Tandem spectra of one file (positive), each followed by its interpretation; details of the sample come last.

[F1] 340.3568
81.0705 8% [C6H9+],
85.1012 8% [C6H13+],
95.0857 20% [C7H11+],
121.1014 10% [C9H13+],
155.1430 100% [C10H19O+],
186.2215 9% [C12H28N+],
287.2004 26%,
305.2104 21%,
317.0170 18%,
340.3579 53% [C22H46NO+ (precursor)]
What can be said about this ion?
Tentative composition C22H46NO+. Estimated probability 0.57. Eluted at 9.6 min.

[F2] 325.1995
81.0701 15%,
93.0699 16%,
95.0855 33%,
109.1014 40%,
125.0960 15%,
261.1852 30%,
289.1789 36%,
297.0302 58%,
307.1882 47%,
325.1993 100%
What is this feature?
Mass differences fit H2O to 307.1882, 2 H2O to 289.1789. Low-mass fragments fit 109.1014 C8H13+, 95.0855 C7H11+, 93.0699 C7H9+, 81.0701 C6H9+. Eluted at 9.6 min.

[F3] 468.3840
143.0704 13%,
203.1427 3%,
211.0967 18%,
219.1746 100% [C15H23O+],
468.3846 6% [C31H50NO2+ (precursor)]
Identity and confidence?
Tentative composition C31H50NO2+. Likely class: Benzene and substituted derivatives. Estimated probability 0.70. Eluted at 9.8 min.

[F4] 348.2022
113.0598 100% [C6H9O2+],
330.2793 4%,
330.3160 4%
Identity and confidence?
Ion C16H30NO7+, likely [M+NH4]+ of C16H26O7; structure open. Estimated probability 0.74. Eluted at 9.8 min.
Structure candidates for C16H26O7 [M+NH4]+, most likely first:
Tetraethylene glycol dimethacrylate, C=C(C)C(=O)OCCOCCOCCOCCOC(=O)C(=C)C 51%
none of these 49%

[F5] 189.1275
105.0698 5% [C8H9+ loss of C5H8O],
119.0492 32% [C8H7O+ loss of C5H10],
119.0854 3% [C9H11+ loss of C4H6O],
133.1011 4% [C10H13+ loss of C3H4O],
143.0852 3% [C11H11+ loss of C2H6O],
145.0696 8%,
154.0747 4%,
165.0215 27%,
171.1168 10% [C13H15+ loss of H2O],
189.1273 100% [C13H17O+ (precursor)]
What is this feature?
Ion C13H17O+, likely [M+H]+ of C13H16O; structure open. Estimated probability 0.83. Eluted at 9.9 min.
Structure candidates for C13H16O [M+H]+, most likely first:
2-methyl-3-prop-2-enyl-1,6,7,7a-tetrahydroinden-5-one, C=CCC1=C(C)CC2CCC(=O)C=C12 7%
2-tridecene-4,7-diynal, CCCCCCC#CC#CC=CC=O 4%
none of these 89%

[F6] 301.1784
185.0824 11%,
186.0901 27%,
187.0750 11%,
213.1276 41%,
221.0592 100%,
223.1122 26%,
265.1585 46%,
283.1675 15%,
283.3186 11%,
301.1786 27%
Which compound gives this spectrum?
Tentative composition C19H25O3+. Eluted at 9.9 min.

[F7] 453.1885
195.0628 49% [C8H12NaO4+],
281.0993 100% [C12H18NaO6+],
367.1365 45%
Identity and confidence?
Ion C24H30NaO7+, likely [M+Na]+ of C24H30O7; structure open. Another ion of the same compound would help confirm this. Estimated probability 0.73. Eluted at 10.0 min.

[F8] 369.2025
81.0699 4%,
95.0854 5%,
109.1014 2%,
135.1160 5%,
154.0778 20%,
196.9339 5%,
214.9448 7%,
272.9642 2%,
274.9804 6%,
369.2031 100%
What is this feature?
Low-mass fragments fit 135.1160 C10H15+, 109.1014 C8H13+, 95.0854 C7H11+, 81.0699 C6H9+. Eluted at 10.1 min.

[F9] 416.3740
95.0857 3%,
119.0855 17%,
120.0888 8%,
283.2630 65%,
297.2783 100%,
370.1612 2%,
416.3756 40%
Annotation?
Ranked ion formulas (unconfirmed): C24H50NO4+ (score 0.86, explains 81%). Assuming C24H50NO4+: assigned ions: 297.2783 C19H37O2+, 283.2630 C18H35O2+, 119.0855 C9H11+. Eluted at 10.2 min.

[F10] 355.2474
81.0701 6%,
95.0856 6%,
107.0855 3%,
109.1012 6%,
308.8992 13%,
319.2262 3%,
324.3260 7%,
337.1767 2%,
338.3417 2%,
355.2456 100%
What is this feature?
Mass differences fit 2 H2O to 319.2262. Low-mass fragments fit 109.1012 C8H13+, 107.0855 C8H11+, 95.0856 C7H11+, 81.0701 C6H9+. Eluted at 10.2 min.

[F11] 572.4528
83.0857 2%,
97.1012 6% [C7H13+],
125.0961 5% [C8H13O+],
215.1280 85% [C11H19O4+],
283.2627 100% [C18H35O2+],
572.4525 38% [C32H62NO7+ (precursor)]
Which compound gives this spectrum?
Tentative composition C32H62NO7+. Estimated probability 0.67. Eluted at 10.3 min.
Structure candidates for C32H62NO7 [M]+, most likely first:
CCCCCCCCCCCCCCCC(=O)OCC[N+](C)(CCO)CCOC(=O)CCCCCCCC(=O)O (in silico) 14%
none of these 86%

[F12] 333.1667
81.0701 3% [C6H9+],
95.0855 6% [C7H11+],
98.9843 5%,
107.0852 5% [C8H11+],
121.1013 5% [C9H13+],
149.0599 17% [C9H9O2+],
150.0629 15%,
287.2002 3%,
315.1951 5%,
333.1667 100% [C17H26NaO5+ (precursor)]
Best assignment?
Tentative composition C17H26NaO5+. Estimated probability 0.77. Eluted at 10.3 min.

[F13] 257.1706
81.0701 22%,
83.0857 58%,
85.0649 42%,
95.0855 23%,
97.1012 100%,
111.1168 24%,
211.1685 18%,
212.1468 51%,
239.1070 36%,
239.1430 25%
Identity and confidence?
Not annotated. Eluted at 10.4 min.

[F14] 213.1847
81.0701 51% [C6H9+],
83.0857 65% [C6H11+],
93.0699 42% [C7H9+],
95.0856 70% [C7H11+],
97.0649 37% [C6H9O+],
97.1012 80% [C7H13+],
107.0856 49% [C8H11+],
121.1012 77%,
135.1169 59% [C10H15+ loss of C3H10O2],
177.1639 100% [C13H21+ loss of 2 H2O]
Identity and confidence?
Tentatively delta-Tridecalactone, CCCCCCCCC1CCCC(=O)O1 or a related isomer (C13H24O2, [M+H]+). Likely class: Lactones. Estimated probability 0.58. Eluted at 10.7 min.

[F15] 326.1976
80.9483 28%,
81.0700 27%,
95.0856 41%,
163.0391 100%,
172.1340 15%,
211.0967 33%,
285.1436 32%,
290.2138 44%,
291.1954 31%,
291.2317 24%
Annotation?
Low-mass fragments fit 172.1340 C9H18NO2+, 95.0856 C7H11+, 81.0700 C6H9+. Eluted at 10.8 min.

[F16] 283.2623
81.0700 45% [C6H9+],
83.0856 28% [C6H11+],
95.0855 53% [C7H11+],
109.1012 40% [C8H13+],
121.1012 28% [C9H13+],
123.1168 23% [C9H15+],
131.0855 23%,
135.1169 20% [C10H15+],
242.2843 100%,
283.2617 32% [C18H35O2+ (precursor)]
Annotation?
Ion formula C18H35O2+; adduct and structure open. Estimated probability 1.00. Eluted at 11.0 min.

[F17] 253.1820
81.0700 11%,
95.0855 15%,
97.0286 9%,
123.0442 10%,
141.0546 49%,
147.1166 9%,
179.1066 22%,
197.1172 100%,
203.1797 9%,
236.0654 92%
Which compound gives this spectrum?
Unassigned. Eluted at 11.0 min.

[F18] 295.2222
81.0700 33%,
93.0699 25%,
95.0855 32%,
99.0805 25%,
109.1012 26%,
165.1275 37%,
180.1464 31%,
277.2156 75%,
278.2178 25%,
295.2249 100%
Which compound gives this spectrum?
Low-mass fragments fit 109.1012 C8H13+, 95.0855 C7H11+, 93.0699 C7H9+, 81.0700 C6H9+. Eluted at 11.2 min.

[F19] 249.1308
130.1590 5%,
133.0647 4% [C9H9O+],
161.0420 5% [C10H9S+ loss of C5H12O],
175.0576 27% [C11H11S+ loss of C4H10O],
176.0655 5%,
189.0732 38% [C12H13S+ loss of C3H8O],
203.0888 29% [C13H15S+ loss of C2H6O],
217.1048 5% [C14H17S+ loss of CH4O],
232.1280 100% [C15H20S+•],
249.1305 87% [C15H21OS+ (precursor)]
Best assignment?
Tentative composition C15H21OS+. Estimated probability 0.65. Eluted at 11.2 min.

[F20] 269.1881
95.0855 5% [C7H11+],
109.1012 5% [C8H13+],
131.0854 5% [C10H11+],
145.0648 7% [C10H9O+],
159.0805 30% [C11H11O+],
161.0961 60% [C11H13O+],
195.1169 6% [C15H15+ loss of C4H10O],
251.2011 9%,
252.0968 6%,
269.1895 100% [C19H25O+ (precursor)]
Identity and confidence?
Tentative composition C19H25O+. Estimated probability 0.79. Eluted at 11.2 min.

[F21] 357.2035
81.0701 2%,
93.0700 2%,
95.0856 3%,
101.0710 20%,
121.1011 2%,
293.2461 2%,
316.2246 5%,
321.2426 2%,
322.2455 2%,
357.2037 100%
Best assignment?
Tentative composition C20H30NaO4+. Another ion of the same compound would help confirm this. Eluted at 11.2 min.

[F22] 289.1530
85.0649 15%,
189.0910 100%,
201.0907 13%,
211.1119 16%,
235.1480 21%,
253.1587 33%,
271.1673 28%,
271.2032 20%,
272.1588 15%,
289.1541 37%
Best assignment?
Reads as calcium adduct ion (CaC10H28NO4Na+). Estimated probability 0.50. Eluted at 11.5 min.

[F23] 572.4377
85.1013 24% [C6H13+],
87.0440 6% [C4H7O2+],
89.0597 100% [C4H9O2+],
117.0910 6% [C6H13O2+],
133.0859 54% [C6H13O3+],
177.1122 17% [C8H17O4+],
229.2160 9% [C14H29O2+],
415.2528 5% [C18H39O10+],
447.3468 4%,
555.4127 6% [C28H59O10+ loss of NH3]
What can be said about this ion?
Tentatively CCCCCCCCCCOCCOCCOCCOCCOCCOCCOCCOCCOCCO or a related isomer (C28H58O10, [M+NH4]+). Likely class: Organooxygen compounds. Estimated probability 0.52. Eluted at 11.5 min.
Structure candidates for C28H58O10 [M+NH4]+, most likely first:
CCCCCCCCCCOCCOCCOCCOCCOCCOCCOCCOCCOCCO 52%
CC(C)CCCCCCCOCCOCCOCCOCCOCCOCCOCCOCCOCCO 4%
none of these 44%

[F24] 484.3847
85.1013 26% [C6H13+],
89.0598 100% [C4H9O2+],
117.0910 5% [C6H13O2+],
133.0860 60% [C6H13O3+],
177.1122 19% [C8H17O4+],
229.2168 9% [C14H29O2+],
271.1145 4%,
273.2420 6%,
327.2019 10% [C14H31O8+],
467.3578 19% [C24H51O8+ loss of NH3]
What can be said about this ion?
Tentatively CCCCCCCCCCOCCOCCOCCOCCOCCOCCOCCO or a related isomer (C24H50O8, [M+NH4]+). Likely class: Organooxygen compounds. Estimated probability 0.66. Eluted at 11.6 min.
Structure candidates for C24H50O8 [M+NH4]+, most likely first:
CCCCCCCCCCOCCOCCOCCOCCOCCOCCOCCO 66%
none of these 34%

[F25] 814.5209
83.0856 13% [C6H11+],
98.9842 6% [H4O4P+],
101.0961 20% [C6H13O+],
124.9998 3%,
143.0104 8% [C2H8O5P+],
199.0730 75% [C6H16O5P+],
243.0990 2%,
299.1612 73% [C12H28O6P+],
399.2509 100%
What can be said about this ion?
Likely Tri(butoxyethyl)phosphate, CCCCOCCOP(=O)(OCCOCCCC)OCCOCCCC (C18H39O7P, [2M+NH4]+). Likely class: Organic phosphoric acids and derivatives. Another ion of the same compound would help confirm this. Estimated probability 0.85. Eluted at 11.7 min.

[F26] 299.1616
81.0700 8% [C6H9+],
83.0857 39% [C6H11+],
95.0856 8% [C7H11+],
98.9842 19% [H4O4P+],
101.0961 51% [C6H13O+],
124.9996 7% [C2H6O4P+],
143.0106 18% [C2H8O5P+],
199.0730 100% [C6H16O5P+],
281.1896 15%,
299.1611 32% [C12H28O6P+ (precursor)]
Annotation?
[M+H]+ of C12H27O6P; probably Bis(2-butoxyethyl) hydrogen phosphate, CCCCOCCOP(=O)(O)OCCOCCCC or a near isomer. Likely class: Organic phosphoric acids and derivatives. Estimated probability 0.81. Eluted at 11.7 min.
Structure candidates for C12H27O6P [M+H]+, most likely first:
Bis(2-butoxyethyl) hydrogen phosphate, CCCCOCCOP(=O)(O)OCCOCCCC 30%
none of these 70%

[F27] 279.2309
81.0700 49% [C6H9+],
95.0855 21% [C7H11+],
109.1012 14% [C8H13+],
121.1012 30% [C9H13+],
123.1168 20% [C9H15+],
141.1273 59% [C9H17O+],
163.0577 15%,
261.2213 16% [C18H29O+ loss of H2O],
262.0809 100%,
279.2307 42% [C18H31O2+ (precursor)]
Identity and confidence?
Ion formula C18H31O2+; adduct and structure open. Estimated probability 1.00. Eluted at 11.7 min.

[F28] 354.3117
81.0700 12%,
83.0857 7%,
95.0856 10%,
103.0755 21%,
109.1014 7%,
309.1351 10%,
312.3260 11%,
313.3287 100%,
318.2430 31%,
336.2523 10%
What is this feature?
Low-mass fragments fit 109.1014 C8H13+, 103.0755 C5H11O2+, 95.0856 C7H11+, 83.0857 C6H11+, 81.0700 C6H9+. Eluted at 11.7 min.

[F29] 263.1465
83.0493 14% [C5H7O+],
85.0285 9%,
161.0419 15% [C10H9S+],
175.0576 27% [C11H11S+ loss of C5H12O],
176.0655 12% [C11H12S+•],
189.0733 28% [C12H13S+ loss of C4H10O],
190.0809 10% [C12H14S+•],
203.0888 17% [C13H15S+ loss of C3H8O],
246.1436 100% [C16H22S+•],
263.1476 82% [C16H23OS+ (precursor)]
Which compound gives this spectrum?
Ion C16H23OS+, likely [M+H]+ of C16H22OS; structure open. Estimated probability 0.73. Eluted at 11.8 min.

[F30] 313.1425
81.0700 17% [C6H9+],
91.0542 100% [C7H7+],
95.0855 16% [C7H11+],
97.1012 10% [C7H13+],
109.1013 11% [C8H13+],
111.0440 11% [C6H7O2+],
149.0233 48% [C8H5O3+],
181.1222 93% [C11H17O2+],
277.2179 10%,
295.2038 15%
What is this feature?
Tentative composition C19H21O4+. Estimated probability 0.61. Eluted at 11.9 min.
Structure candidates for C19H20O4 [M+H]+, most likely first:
Neopentyl glycol dibenzoate, CC(C)(COC(=O)c1ccccc1)COC(=O)c1ccccc1 22%
Benzyl butyl phthalate, CCCCOC(=O)c1ccccc1C(=O)OCc1ccccc1 4%
none of these 74%

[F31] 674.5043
85.1012 19% [C6H13+],
87.0441 13% [C4H7O2+],
89.0598 100% [C4H9O2+],
117.0909 11% [C6H13O2+],
133.0859 52% [C6H13O3+],
177.1121 20% [C8H17O4+],
243.2319 6% [C15H31O2+],
447.3438 3%,
494.4919 13% [C32H64NO2+],
657.4787 5% [C33H69O12+ loss of NH3]
Best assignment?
Tentatively CCCCCCCCCCCOCCOCCOCCOCCOCCOCCOCCOCCOCCOCCOCCO or a related isomer (C33H68O12, [M+NH4]+). Likely class: Organooxygen compounds. Estimated probability 0.61. Eluted at 12.0 min.
Structure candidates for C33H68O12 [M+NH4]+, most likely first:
CCCCCCCCCCCOCCOCCOCCOCCOCCOCCOCCOCCOCCOCCOCCO 61%
none of these 39%

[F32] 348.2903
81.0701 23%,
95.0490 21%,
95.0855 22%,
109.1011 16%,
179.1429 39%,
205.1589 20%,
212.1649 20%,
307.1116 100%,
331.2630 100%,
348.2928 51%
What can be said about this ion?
Mass differences fit NH3 to 331.2630. Low-mass fragments fit 109.1011 C8H13+, 95.0855 C7H11+, 81.0701 C6H9+. Eluted at 12.0 min.

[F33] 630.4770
85.1012 19% [C6H13+],
87.0441 7% [C4H7O2+],
89.0597 100% [C4H9O2+],
97.1012 4%,
117.0912 9% [C6H13O2+],
133.0859 49% [C6H13O3+],
177.1121 16% [C8H17O4+],
243.2317 8% [C15H31O2+],
287.2576 5% [C17H35O3+],
613.4510 6% [C31H65O11+ loss of NH3]
What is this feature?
Tentatively CCCCCCCCCCCOCCOCCOCCOCCOCCOCCOCCOCCOCCOCCO or a related isomer (C31H64O11, [M+NH4]+). Likely class: Organooxygen compounds. Estimated probability 0.58. Eluted at 12.0 min.
Structure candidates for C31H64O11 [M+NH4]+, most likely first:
CCCCCCCCCCCOCCOCCOCCOCCOCCOCCOCCOCCOCCOCCO 58%
none of these 42%

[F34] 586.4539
85.1013 18% [C6H13+],
87.0440 6% [C4H7O2+],
89.0597 100% [C4H9O2+],
117.0910 8% [C6H13O2+],
133.0859 53% [C6H13O3+],
177.1121 17% [C8H17O4+],
243.2320 9% [C15H31O2+],
284.2941 5% [C18H38NO+],
550.5187 14%,
569.4254 7% [C29H61O10+ loss of NH3]
What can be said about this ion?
Tentatively CCCCCCCCCCCOCCOCCOCCOCCOCCOCCOCCOCCOCCO or a related isomer (C29H60O10, [M+NH4]+). Likely class: Organooxygen compounds. Estimated probability 0.59. Eluted at 12.0 min.
Structure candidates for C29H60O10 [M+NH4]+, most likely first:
CCCCCCCCCCCOCCOCCOCCOCCOCCOCCOCCOCCOCCO 59%
none of these 41%
